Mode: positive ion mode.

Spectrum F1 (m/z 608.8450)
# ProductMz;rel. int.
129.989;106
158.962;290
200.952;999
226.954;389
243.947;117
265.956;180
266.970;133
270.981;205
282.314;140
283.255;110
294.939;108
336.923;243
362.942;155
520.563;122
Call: Likely inorganic or metal-containing ion. Confidence 0.65. Observed at 11.8 min.

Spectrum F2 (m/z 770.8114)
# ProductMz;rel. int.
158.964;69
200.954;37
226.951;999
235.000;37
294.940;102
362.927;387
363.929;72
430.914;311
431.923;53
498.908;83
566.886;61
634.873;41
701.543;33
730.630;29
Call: Likely salt cluster ion: C9H11O22PNa10K+. Confidence 0.65. Observed at 11.8 min.

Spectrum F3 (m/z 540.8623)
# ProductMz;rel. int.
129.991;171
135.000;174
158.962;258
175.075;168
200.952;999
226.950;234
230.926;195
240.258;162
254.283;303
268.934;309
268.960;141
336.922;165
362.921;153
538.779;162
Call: Likely inorganic or metal-containing ion. Confidence 0.65. Observed at 11.9 min.

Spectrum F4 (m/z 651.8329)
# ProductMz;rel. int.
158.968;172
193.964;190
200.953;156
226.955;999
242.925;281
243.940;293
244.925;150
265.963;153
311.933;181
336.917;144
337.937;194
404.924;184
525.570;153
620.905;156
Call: Likely inorganic or metal-containing ion. Confidence 0.65. Observed at 12.0 min.

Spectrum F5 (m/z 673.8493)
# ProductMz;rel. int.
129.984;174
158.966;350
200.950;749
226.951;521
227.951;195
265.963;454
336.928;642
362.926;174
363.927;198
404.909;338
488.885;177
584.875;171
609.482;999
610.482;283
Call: Likely inorganic or metal-containing ion. Confidence 0.65. Observed at 12.1 min.

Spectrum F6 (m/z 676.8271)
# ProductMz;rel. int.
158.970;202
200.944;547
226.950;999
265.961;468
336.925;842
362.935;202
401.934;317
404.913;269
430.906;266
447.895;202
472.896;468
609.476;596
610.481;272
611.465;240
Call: Likely inorganic or metal-containing ion. Confidence 0.65. Observed at 12.2 min.

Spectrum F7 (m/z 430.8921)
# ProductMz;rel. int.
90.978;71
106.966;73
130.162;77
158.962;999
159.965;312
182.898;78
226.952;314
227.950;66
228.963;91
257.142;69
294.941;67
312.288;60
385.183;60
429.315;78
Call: Likely inorganic or metal-containing ion. Confidence 0.80. Observed at 12.2 min.

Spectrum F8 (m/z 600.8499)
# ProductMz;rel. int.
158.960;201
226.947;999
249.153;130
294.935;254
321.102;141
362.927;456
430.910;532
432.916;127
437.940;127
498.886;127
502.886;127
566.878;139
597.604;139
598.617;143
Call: Likely inorganic or metal-containing ion. Confidence 0.65. Observed at 12.3 min.

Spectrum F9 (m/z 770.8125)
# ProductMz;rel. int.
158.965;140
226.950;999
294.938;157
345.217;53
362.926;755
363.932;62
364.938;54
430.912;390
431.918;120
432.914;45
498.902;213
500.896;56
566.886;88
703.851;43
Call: Likely salt cluster ion: C9H11O22PNa10K+. Confidence 0.65. Observed at 12.4 min.

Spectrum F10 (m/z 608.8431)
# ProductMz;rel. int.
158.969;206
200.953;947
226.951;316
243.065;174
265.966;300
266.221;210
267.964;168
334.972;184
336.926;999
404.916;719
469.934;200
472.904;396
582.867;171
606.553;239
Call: Likely inorganic or metal-containing ion. Confidence 0.65. Observed at 12.4 min.

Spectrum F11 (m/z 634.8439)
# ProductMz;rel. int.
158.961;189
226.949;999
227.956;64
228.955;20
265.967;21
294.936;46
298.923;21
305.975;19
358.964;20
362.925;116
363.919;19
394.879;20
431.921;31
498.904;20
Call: Likely inorganic or metal-containing ion. Confidence 0.80. Observed at 12.5 min.

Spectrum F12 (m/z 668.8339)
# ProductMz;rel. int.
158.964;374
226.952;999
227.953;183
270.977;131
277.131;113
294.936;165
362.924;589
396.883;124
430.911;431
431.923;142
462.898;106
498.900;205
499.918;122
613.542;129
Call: Likely inorganic or metal-containing ion. Confidence 0.65. Observed at 12.5 min.

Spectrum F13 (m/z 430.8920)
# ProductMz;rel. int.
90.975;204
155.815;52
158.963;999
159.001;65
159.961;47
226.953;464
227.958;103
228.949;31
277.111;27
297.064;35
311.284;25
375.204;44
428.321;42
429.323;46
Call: Likely inorganic or metal-containing ion. Confidence 0.80. Observed at 12.8 min.

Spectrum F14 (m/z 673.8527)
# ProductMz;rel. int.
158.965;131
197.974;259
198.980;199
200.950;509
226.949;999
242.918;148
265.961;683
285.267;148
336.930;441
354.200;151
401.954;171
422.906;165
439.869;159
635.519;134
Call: Likely inorganic or metal-containing ion. Confidence 0.65. Observed at 12.8 min.

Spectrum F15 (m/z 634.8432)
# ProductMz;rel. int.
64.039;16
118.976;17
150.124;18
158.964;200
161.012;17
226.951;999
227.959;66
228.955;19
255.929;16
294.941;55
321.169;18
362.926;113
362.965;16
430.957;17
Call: Likely inorganic or metal-containing ion. Confidence 0.80. Observed at 13.0 min.
